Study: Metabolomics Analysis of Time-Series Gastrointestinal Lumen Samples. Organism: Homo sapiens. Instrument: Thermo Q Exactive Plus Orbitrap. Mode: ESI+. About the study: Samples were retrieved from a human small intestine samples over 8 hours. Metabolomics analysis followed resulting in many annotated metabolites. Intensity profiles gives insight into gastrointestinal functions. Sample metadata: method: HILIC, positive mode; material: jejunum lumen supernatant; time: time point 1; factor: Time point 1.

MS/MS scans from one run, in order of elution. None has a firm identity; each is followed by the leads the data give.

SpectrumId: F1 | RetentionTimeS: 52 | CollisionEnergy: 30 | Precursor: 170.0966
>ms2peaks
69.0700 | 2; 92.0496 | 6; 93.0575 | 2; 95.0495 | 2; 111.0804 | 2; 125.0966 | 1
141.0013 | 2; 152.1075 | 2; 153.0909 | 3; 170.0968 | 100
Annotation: The ion is C12H12N+.

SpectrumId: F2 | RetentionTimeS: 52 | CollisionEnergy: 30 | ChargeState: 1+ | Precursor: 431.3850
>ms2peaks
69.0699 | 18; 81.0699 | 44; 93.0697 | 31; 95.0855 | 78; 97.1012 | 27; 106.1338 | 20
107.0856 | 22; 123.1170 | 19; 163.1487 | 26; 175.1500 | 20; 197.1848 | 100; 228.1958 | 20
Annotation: Fragments with one fitting formula: 163.1487 C12H19+, 123.1170 C9H15+, 107.0856 C8H11+, 97.1012 C7H13+, 95.0855 C7H11+, 93.0697 C7H9+, 81.0699 C6H9+, 69.0699 C5H9+.

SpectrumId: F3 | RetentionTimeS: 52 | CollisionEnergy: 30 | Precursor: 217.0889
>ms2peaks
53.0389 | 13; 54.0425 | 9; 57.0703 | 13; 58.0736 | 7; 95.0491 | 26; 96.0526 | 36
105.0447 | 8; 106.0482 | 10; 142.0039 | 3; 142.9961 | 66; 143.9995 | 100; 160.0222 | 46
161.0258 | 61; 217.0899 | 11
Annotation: Reads as magnesium adduct ion (MgC4H16N3O4Na+). Estimated probability 0.55.
